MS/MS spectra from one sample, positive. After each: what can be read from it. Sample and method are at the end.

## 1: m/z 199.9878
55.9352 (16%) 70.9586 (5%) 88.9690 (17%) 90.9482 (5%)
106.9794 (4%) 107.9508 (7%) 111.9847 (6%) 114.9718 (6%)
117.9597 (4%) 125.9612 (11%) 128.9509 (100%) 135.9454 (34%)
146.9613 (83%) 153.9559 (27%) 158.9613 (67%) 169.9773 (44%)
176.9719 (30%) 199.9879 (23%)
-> Likely inorganic or metal-containing ion. Retention 7.3 min.

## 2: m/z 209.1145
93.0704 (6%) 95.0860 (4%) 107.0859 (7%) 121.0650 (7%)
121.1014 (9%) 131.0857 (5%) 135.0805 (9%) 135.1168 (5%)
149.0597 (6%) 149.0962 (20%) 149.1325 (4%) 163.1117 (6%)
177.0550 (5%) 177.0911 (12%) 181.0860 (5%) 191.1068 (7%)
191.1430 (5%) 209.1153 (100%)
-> Ion C10H18NaO3+, likely [M+Na]+ of C10H18O3; structure open. Retention 7.0 min.
Peaks: 209.1153 C10H18NaO3+ (precursor) | 149.0962 C10H13O+ (H5NaO2 lost) | 135.1168 C10H15+ (H3NaO3 lost) | 135.0805 C9H11O+ (CH7NaO2 lost) | 131.0857 C10H11+ (H7NaO3 lost) | 121.1014 C9H13+ (CH5NaO3 lost) | 121.0650 C8H9O+ (C2H9NaO2 lost) | 107.0859 C8H11+ (C2H7NaO3 lost) | 95.0860 C7H11+ (C3H7NaO3 lost) | 93.0704 C7H9+ (C3H9NaO3 lost)

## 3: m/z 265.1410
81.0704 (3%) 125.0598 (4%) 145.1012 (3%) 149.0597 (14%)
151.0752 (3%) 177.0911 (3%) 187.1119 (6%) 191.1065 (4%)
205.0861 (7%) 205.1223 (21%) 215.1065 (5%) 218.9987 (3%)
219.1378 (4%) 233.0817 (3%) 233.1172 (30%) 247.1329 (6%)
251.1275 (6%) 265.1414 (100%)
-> Low-mass fragments fit 125.0598 C7H9O2+, 81.0704 C6H9+. No confident formula. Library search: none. Retention 7.5 min.

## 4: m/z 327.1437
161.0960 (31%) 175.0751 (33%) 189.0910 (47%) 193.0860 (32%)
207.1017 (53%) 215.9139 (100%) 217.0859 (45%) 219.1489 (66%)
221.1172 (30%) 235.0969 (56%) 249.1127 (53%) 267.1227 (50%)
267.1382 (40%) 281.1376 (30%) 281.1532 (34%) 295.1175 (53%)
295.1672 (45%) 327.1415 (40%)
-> Composition C16H23O7+; not identified further. Retention 7.1 min.
Peaks: 327.1415 C16H23O7+ (precursor) | 295.1175 C15H19O6+ (CH4O lost) | 267.1227 C14H19O5+ (C2H4O2 lost) | 249.1127 C14H17O4+ (C2H6O3 lost) | 235.0969 C13H15O4+ (C3H8O3 lost) | 221.1172 C13H17O3+ (C3H6O4 lost) | 217.0859 C13H13O3+ (C3H10O4 lost) | 207.1017 C12H15O3+ (C4H8O4 lost) | 193.0860 C11H13O3+ (C5H10O4 lost) | 189.0910 C12H13O2+ (C4H10O5 lost) | 175.0751 C11H11O2+ (C5H12O5 lost) | 161.0960 C11H13O+ (C5H10O6 lost)
Chance of each structure for C16H22O7 [M+H]+: COCC1=CCC2(C(O)C1=O)C1C(C)COC(=O)C1OC2(C)O, p=0.07 | COC(=O)C1=CCCC2(C)OC2C2OC(=O)C(C)C2C(O)C1O, p=0.04 | other, p=0.89

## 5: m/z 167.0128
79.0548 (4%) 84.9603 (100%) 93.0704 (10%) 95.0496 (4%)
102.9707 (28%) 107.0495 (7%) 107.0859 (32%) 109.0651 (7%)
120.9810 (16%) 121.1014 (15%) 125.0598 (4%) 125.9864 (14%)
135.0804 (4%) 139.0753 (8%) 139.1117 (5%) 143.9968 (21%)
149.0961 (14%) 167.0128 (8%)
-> Likely calcium adduct ion: CaC5H7N2O2+. Retention 6.9 min.

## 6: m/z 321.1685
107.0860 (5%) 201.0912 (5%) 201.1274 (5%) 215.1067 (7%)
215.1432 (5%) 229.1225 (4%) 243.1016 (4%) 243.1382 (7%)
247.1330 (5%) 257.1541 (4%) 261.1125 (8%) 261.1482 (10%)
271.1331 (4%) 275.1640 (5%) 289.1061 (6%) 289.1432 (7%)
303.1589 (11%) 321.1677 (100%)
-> Composition C16H26NaO5+; not identified further. This ion alone may not settle the call. Retention 7.7 min.
Peaks: 321.1677 C16H26NaO5+ (precursor) | 261.1482 C16H21O3+ (H5NaO2 lost) | 247.1330 C15H19O3+ (CH7NaO2 lost) | 243.1382 C16H19O2+ (H7NaO3 lost) | 229.1225 C15H17O2+ (CH9NaO3 lost) | 215.1432 C15H19O+ (CH7NaO4 lost) | 215.1067 C14H15O2+ (C2H11NaO3 lost) | 201.1274 C14H17O+ (C2H9NaO4 lost) | 201.0912 C13H13O2+ (C3H13NaO3 lost) | 107.0860 C8H11+

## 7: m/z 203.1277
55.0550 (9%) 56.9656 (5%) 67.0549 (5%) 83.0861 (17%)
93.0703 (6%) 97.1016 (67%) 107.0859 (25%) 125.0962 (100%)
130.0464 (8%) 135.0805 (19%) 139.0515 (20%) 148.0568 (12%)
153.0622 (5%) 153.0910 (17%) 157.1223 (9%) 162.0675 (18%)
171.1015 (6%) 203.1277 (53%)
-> [M+H]+ of C10H18O4; best candidate, uncertain: COC(=O)CCCCCCCC(=O)O. Retention 6.9 min.
Peaks: 203.1277 C10H19O4+ (precursor) | 171.1015 C9H15O3+ (CH4O lost) | 157.1223 C9H17O2+ (CH2O2 lost) | 153.0910 C9H13O2+ (CH6O2 lost) | 135.0805 C9H11O+ (CH8O3 lost) | 125.0962 C8H13O+ (C2H6O3 lost) | 107.0859 C8H11+ (C2H8O4 lost) | 97.1016 C7H13+ (C3H6O4 lost) | 93.0703 C7H9+ (C3H10O4 lost) | 83.0861 C6H11+ (C4H8O4 lost) | 67.0549 C5H7+ (C5H12O4 lost) | 55.0550 C4H7+ (C6H12O4 lost)
Chance of each structure for C10H18O4 [M+H]+: COC(=O)CCCCCCCC(=O)O, p=0.64 | Sebacic acid, O=C(O)CCCCCCCCC(=O)O, p=0.09 | other, p=0.27

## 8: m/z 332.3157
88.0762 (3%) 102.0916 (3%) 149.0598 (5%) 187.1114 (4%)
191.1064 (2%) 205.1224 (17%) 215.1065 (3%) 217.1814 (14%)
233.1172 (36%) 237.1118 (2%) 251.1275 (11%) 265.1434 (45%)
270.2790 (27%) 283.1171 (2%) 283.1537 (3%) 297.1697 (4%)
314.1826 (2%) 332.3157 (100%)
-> Composition C19H42NO3+; not identified further. A better scan would help confirm this. Retention 7.5 min.

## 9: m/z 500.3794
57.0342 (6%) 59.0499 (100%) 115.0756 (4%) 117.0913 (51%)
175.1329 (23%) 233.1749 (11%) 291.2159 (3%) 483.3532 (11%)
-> [M+NH4]+ of C24H50O9, probably PPG (8), CC(O)COC(C)COC(C)COC(C)COC(C)COC(C)COC(C)COC(C)CO. Class: Organooxygen compounds. Retention 7.3 min.
Peaks: 483.3532 C24H51O9+ (NH3 lost) | 233.1749 C12H25O4+ | 175.1329 C9H19O3+ | 117.0913 C6H13O2+ | 115.0756 C6H11O2+ | 59.0499 C3H7O+ | 57.0342 C3H5O+
Chance of each structure for C24H50O9 [M+NH4]+: PPG (8), CC(O)COC(C)COC(C)COC(C)COC(C)COC(C)COC(C)COC(C)CO, p=0.72 | CC(O)COC(C)COC(C)COC(C)COCC(C)OCC(C)OCC(C)OCC(C)O, p=0.06 | other, p=0.22

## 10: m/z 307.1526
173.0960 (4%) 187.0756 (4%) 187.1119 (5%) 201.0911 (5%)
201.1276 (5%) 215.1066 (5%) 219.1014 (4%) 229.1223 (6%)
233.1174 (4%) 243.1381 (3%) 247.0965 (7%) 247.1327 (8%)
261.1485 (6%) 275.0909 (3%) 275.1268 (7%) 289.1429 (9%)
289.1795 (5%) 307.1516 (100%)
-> Neutral losses: H2O to 289.1429, CH4O to 275.1268, CH2O2 to 261.1485, C2H4O2 to 247.1327. No confident formula. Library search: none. Retention 6.9 min.

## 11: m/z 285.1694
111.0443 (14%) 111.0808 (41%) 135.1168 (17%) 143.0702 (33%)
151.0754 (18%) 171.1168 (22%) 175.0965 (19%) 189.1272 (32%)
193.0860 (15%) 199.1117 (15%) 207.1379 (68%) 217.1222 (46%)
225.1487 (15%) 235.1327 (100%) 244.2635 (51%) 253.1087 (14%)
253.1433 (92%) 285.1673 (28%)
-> A weak lead: FA 14:3;O3 methyl ester, C15H24O5, [M+H]+. Retention 7.5 min.
Peaks: 285.1673 C15H25O5+ (precursor) | 253.1433 C14H21O4+ (CH4O lost) | 235.1327 C14H19O3+ (CH6O2 lost) | 225.1487 C13H21O3+ (C2H4O2 lost) | 217.1222 C14H17O2+ (CH8O3 lost) | 207.1379 C13H19O2+ (C2H6O3 lost) | 199.1117 C14H15O+ (CH10O4 lost) | 189.1272 C13H17O+ (C2H8O4 lost) | 175.0965 C8H15O4+ (C7H10O lost) | 171.1168 C13H15+ (C2H10O5 lost) | 151.0754 C9H11O2+ (C6H14O3 lost) | 143.0702 C7H11O3+ (C8H14O2 lost) | 135.1168 C10H15+ (C5H10O5 lost) | 111.0808 C7H11O+ (C8H14O4 lost) | 111.0443 C6H7O2+ (C9H18O3 lost)

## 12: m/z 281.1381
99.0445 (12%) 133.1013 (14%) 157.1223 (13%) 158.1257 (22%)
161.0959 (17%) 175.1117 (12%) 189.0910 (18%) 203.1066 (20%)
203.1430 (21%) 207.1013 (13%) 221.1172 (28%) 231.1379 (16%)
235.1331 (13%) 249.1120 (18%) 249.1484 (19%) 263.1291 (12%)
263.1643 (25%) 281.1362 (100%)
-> Neutral losses: H2O to 263.1291, CH4O to 249.1120, CH2O2 to 235.1331, C2H4O2 to 221.1172. Low-mass fragments fit 157.1223 C9H17O2+, 133.1013 C10H13+, 99.0445 C5H7O2+. No confident formula. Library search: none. Retention 7.6 min.

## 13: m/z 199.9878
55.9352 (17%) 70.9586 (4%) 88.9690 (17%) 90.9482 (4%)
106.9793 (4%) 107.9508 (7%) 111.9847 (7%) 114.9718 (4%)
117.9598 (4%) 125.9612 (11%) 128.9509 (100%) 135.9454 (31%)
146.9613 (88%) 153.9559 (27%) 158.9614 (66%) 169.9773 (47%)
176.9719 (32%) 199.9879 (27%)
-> Likely inorganic or metal-containing ion. Retention 6.9 min.

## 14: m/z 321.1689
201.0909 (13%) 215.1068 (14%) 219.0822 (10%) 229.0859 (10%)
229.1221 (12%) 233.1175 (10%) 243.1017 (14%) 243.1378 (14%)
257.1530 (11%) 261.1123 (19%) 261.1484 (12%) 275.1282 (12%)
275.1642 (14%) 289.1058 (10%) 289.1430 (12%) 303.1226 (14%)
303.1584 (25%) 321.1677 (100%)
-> Neutral losses: H2O to 303.1584, CH4O to 289.1430, CH2O2 to 275.1642, C2H4O2 to 261.1484. No confident formula. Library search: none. Retention 6.9 min.

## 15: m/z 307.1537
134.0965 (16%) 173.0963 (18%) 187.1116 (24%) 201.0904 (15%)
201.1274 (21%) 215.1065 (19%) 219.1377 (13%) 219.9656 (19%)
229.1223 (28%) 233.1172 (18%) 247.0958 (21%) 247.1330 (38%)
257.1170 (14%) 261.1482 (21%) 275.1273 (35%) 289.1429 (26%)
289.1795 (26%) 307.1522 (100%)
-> Neutral losses: CH4O to 275.1273, CH2O2 to 261.1482, C2H4O2 to 247.1330. Low-mass fragments fit 134.0965 C9H12N+. No confident formula. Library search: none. Retention 7.6 min.

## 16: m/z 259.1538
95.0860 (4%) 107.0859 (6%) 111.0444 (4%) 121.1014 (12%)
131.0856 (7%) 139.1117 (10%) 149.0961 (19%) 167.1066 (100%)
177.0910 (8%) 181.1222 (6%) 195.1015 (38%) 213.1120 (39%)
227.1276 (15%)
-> [M+H]+ of C13H22O5; a weak lead is dimethyl 4-oxoundecanedioate, COC(=O)CCCCCCC(=O)CCC(=O)OC or something close to it. Retention 7.7 min.
Peaks: 227.1276 C12H19O4+ (CH4O lost) | 213.1120 C11H17O4+ (C2H6O lost) | 195.1015 C11H15O3+ (C2H8O2 lost) | 181.1222 C11H17O2+ (C2H6O3 lost) | 177.0910 C11H13O2+ (C2H10O3 lost) | 167.1066 C10H15O2+ (C3H8O3 lost) | 149.0961 C10H13O+ (C3H10O4 lost) | 139.1117 C9H15O+ (C4H8O4 lost) | 131.0856 C10H11+ (C3H12O5 lost) | 121.1014 C9H13+ (C4H10O5 lost) | 111.0444 C6H7O2+ (C7H16O3 lost) | 107.0859 C8H11+ (C5H12O5 lost) | 95.0860 C7H11+ (C6H12O5 lost)

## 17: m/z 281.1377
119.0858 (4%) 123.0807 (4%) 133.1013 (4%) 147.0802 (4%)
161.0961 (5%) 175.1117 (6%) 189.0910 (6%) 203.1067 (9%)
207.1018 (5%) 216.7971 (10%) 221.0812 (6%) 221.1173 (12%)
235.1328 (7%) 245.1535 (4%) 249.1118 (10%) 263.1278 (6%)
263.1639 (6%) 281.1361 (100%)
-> Neutral losses: H2O to 263.1278, CH4O to 249.1118, CH2O2 to 235.1328, C2H4O2 to 221.1173. Low-mass fragments fit 133.1013 C10H13+, 123.0807 C8H11O+, 119.0858 C9H11+. No confident formula. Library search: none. Retention 6.9 min.

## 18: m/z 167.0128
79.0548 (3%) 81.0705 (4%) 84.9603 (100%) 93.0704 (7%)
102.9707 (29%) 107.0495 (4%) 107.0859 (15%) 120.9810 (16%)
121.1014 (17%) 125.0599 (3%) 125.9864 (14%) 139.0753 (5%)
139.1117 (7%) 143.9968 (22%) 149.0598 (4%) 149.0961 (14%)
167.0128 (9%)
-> Likely calcium adduct ion: CaC5H7N2O2+. A better scan would help confirm this. Retention 7.4 min.

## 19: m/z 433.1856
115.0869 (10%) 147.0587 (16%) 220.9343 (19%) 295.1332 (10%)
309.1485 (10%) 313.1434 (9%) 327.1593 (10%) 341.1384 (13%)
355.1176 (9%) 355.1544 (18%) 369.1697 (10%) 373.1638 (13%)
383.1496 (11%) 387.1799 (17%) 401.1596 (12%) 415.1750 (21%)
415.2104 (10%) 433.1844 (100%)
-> Ion C23H29O8+, likely [M+H]+ of C23H28O8; structure open. Retention 7.0 min.
Peaks: 433.1844 C23H29O8+ (precursor) | 415.1750 C23H27O7+ (H2O lost) | 401.1596 C22H25O7+ (CH4O lost) | 387.1799 C22H27O6+ (CH2O2 lost) | 383.1496 C22H23O6+ (CH6O2 lost) | 369.1697 C22H25O5+ (CH2O2 + H2O lost) | 355.1544 C21H23O5+ (C2H6O3 lost) | 355.1176 C20H19O6+ (C3H10O2 lost) | 341.1384 C20H21O5+ (C3H8O3 lost) | 327.1593 C20H23O4+ (C3H6O4 lost) | 313.1434 C19H21O4+ (C4H8O4 lost) | 309.1485 C20H21O3+ (C3H8O5 lost) | 295.1332 C19H19O3+ (C4H10O5 lost)
Chance of each structure for C23H28O8 [M+H]+: Salvinorin A, COC(=O)C1CC(OC(C)=O)C(=O)C2C1(C)CCC1C(=O)OC(c3ccoc3)CC12C, p=0.16 | C=C(C)C1CCC2=CC(CC(C)(O)C(OC(C)=O)c3cc(C(=O)OC)c(o3)C1)OC2=O, p=0.06 | COC(=O)C1=CCC23CCC(C(C)(C=CC=C(C)C(=O)O)OC2=O)C3(C(=O)OC)CC1, p=0.03 | other, p=0.75

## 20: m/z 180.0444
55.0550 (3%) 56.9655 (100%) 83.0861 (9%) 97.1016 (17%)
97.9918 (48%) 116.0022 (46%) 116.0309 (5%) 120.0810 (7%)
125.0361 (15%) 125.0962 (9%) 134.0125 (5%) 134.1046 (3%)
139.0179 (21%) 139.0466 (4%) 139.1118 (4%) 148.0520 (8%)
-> Likely calcium adduct ion: CaC6H10N3O+. Retention 6.7 min.

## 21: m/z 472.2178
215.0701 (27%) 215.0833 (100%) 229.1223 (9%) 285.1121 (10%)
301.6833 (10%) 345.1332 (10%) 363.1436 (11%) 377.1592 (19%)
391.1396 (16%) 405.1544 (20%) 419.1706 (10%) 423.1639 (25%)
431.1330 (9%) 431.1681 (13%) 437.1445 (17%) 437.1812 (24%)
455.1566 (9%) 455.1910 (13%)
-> Composition C22H34NO10+; not identified further. A better scan would help confirm this. Retention 7.0 min.

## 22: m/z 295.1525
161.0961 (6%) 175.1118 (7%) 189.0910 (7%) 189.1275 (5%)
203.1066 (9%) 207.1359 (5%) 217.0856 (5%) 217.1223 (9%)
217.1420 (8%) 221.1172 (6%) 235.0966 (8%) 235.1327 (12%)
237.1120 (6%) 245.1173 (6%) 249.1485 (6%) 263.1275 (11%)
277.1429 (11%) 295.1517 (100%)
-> Neutral losses: H2O to 277.1429, CH4O to 263.1275, CH2O2 to 249.1485, C2H4O2 to 235.1327. No confident formula. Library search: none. Retention 7.2 min.

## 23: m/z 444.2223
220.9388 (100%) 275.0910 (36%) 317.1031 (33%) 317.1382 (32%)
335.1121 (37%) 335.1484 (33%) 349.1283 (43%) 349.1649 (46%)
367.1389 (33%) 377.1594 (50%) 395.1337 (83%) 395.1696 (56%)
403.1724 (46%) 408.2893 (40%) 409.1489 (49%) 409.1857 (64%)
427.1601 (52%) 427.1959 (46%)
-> Ion formula probably C21H34NO9+. Retention 7.2 min.

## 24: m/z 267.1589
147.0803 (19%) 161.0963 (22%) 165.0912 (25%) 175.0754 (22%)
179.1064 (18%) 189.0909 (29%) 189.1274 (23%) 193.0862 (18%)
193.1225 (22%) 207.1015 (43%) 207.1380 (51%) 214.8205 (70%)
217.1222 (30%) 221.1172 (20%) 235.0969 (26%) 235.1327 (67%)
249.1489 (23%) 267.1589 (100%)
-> Composition C15H23O4+; not identified further. Retention 7.2 min.
Peaks: 267.1589 C15H23O4+ (precursor) | 249.1489 C15H21O3+ (H2O lost) | 235.1327 C14H19O3+ (CH4O lost) | 221.1172 C13H17O3+ (C2H6O lost) | 217.1222 C14H17O2+ (CH6O2 lost) | 207.1380 C13H19O2+ (C2H4O2 lost) | 207.1015 C12H15O3+ (C3H8O lost) | 193.1225 C12H17O2+ (C3H6O2 lost) | 193.0862 C11H13O3+ (C4H10O lost) | 189.1274 C13H17O+ (C2H6O3 lost) | 189.0909 C12H13O2+ (C3H10O2 lost) | 179.1064 C11H15O2+ (C4H8O2 lost) | 165.0912 C10H13O2+ (C5H10O2 lost) | 161.0963 C11H13O+ (C4H10O3 lost) | 147.0803 C10H11O+ (C5H12O3 lost)

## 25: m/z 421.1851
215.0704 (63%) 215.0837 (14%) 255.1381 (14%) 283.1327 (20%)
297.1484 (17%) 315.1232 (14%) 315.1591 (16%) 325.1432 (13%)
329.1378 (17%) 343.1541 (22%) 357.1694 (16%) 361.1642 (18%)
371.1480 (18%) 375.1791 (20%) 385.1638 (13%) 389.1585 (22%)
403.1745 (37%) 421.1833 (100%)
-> Neutral losses: C2H4O2 to 361.1642, CH2O2 + H2O to 357.1694. No confident formula. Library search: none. Retention 7.2 min.

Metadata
Source given for the study: environmental samples
This injection: material: algae extract 5% in marine DOM; method: laboratory 8; extract: PPL solid-phase extraction
Title: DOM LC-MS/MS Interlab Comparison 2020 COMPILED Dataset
